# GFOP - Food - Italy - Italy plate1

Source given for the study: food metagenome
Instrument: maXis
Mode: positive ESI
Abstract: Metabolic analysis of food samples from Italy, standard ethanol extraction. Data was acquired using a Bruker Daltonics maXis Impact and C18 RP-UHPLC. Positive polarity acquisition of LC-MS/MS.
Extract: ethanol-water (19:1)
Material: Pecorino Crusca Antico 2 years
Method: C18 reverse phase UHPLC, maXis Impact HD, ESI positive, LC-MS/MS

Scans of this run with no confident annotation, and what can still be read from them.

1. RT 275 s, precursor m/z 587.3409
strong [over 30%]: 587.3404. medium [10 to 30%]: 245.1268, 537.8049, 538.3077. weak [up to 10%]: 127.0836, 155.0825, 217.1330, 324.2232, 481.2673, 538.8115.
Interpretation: No annotation.

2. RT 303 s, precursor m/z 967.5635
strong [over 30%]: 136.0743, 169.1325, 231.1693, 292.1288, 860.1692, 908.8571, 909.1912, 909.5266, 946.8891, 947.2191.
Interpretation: Not annotated.

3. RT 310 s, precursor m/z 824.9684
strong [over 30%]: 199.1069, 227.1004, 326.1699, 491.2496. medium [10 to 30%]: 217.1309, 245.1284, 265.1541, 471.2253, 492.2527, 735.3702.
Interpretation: Not annotated.

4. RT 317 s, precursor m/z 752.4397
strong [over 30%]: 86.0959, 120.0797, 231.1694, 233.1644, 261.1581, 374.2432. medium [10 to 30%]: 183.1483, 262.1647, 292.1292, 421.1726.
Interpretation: Small ions: 86.0959 C5H12N+.

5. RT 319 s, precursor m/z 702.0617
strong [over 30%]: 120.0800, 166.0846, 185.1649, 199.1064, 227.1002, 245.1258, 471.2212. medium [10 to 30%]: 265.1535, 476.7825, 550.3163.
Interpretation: No confident match or formula.

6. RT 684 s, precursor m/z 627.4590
strong [over 30%]: 627.4600 [C37H64NaO6+ precursor]. medium [10 to 30%]: 327.2542 [C19H35O4+], 624.0378. weak [up to 10%]: 155.1419 [C10H19O+], 349.2358, 433.3268, 455.3139 [C27H44NaO4+], 489.3936 [C31H53O4+], 511.3723 [C31H52NaO4+], 561.4531.
Interpretation: The ion is C37H64NaO6+. Class: Glycerolipids. This scan alone may not settle the call. Confidence 0.93.

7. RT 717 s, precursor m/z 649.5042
strong [over 30%]: 649.5007 [C37H70NaO7+ precursor]. medium [10 to 30%]: 495.4401, 517.4207 [C31H58NaO4+], 647.4873. weak [up to 10%]: 155.0649 [C6H12NaO3+], 299.2324, 327.2512, 496.4524, 578.4495, 591.4562.
Interpretation: Ion formula probably C37H70NaO7+.

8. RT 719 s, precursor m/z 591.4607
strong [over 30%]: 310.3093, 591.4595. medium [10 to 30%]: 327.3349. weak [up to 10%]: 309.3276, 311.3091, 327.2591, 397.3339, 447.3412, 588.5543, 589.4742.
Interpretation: Ion formula probably C34H64NaO6+. This scan alone may not settle the call.

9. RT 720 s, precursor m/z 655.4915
strong [over 30%]: 655.4925 [C39H68NaO6+ precursor]. medium [10 to 30%]: 355.2817, 589.4808, 591.4613. weak [up to 10%]: 377.2640, 405.3000 [C25H41O4+], 427.2846, 545.4581 [C35H61O4+], 568.4388, 590.4913.
Interpretation: Likely formula C39H68O6 ([M+Na]+, ion C39H68NaO6+). Class: Glycerolipids. Confidence 0.79.

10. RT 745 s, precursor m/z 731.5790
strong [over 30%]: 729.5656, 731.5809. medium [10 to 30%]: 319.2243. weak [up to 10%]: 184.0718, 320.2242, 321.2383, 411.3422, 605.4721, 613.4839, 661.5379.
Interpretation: Ranked ion formulas (unconfirmed): C45H79O7+ (93% of fragment height).
